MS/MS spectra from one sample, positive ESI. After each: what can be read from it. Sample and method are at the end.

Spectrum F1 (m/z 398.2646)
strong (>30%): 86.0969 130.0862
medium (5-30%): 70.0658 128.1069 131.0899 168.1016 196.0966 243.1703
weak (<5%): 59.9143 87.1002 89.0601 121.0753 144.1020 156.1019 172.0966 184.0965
Ion C20H36N3O5+, likely [M+H]+ of C20H35N3O5; structure open. (p = 0.79). Eluted at 219 s.
Peak formulas, by exact mass: 243.1703 = C12H23N2O3+ | 196.0966 = C10H14NO3+ | 168.1016 = C9H14NO2+ | 156.1019 = C8H14NO2+ | 130.0862 = C6H12NO2+ | 128.1069 = C7H14NO+ | 86.0969 = C5H12N+ | 70.0658 = C4H8N+

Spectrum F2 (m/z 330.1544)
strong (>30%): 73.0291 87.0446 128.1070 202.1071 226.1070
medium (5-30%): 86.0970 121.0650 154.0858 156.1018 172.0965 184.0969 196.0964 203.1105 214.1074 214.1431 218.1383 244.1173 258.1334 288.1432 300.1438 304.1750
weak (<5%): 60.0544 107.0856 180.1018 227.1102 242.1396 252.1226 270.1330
Ion C15H24NO7+, likely [M+H]+ of C15H23NO7; structure open. (p = 0.81). Eluted at 220 s.
Peak formulas, by exact mass: 300.1438 = C14H22NO6+ (CH2O lost) | 258.1334 = C12H20NO5+ (C3H4O2 lost) | 252.1226 = C13H18NO4+ (C2H6O3 lost) | 242.1396 = C12H20NO4+ (C3H4O3 lost) | 226.1070 = C11H16NO4+ | 218.1383 = C10H20NO4+ | 214.1074 = C10H16NO4+ | 202.1071 = C9H16NO4+ | 196.0964 = C10H14NO3+ | 184.0969 = C9H14NO3+ | 172.0965 = C8H14NO3+ | 156.1018 = C8H14NO2+ | 154.0858 = C8H12NO2+ | 128.1070 = C7H14NO+ | 121.0650 = C8H9O+ | 87.0446 = C4H7O2+ | 86.0970 = C5H12N+ | 73.0291 = C3H5O2+

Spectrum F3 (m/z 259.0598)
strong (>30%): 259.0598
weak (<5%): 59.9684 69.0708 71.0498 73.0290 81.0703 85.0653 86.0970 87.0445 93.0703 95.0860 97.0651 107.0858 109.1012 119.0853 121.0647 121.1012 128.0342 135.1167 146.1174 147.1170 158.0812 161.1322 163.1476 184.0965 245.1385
By mass alone: 128.0342 C5H6NO3+, 121.0647 C8H9O+, 107.0858 C8H11+, 97.0651 C6H9O+, 93.0703 C7H9+, 87.0445 C4H7O2+, 85.0653 C5H9O+, 81.0703 C6H9+, 73.0290 C3H5O2+. Formula: undetermined. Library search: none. Eluted at 225 s.

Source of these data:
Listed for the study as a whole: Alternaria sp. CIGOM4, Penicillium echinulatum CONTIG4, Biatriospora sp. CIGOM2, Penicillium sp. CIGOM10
Mass spectrometer: Q Exactive Plus
Extract: methanol-chloroform 1:1, defatted with hexane
Material: fungal solid rice culture extract
Study: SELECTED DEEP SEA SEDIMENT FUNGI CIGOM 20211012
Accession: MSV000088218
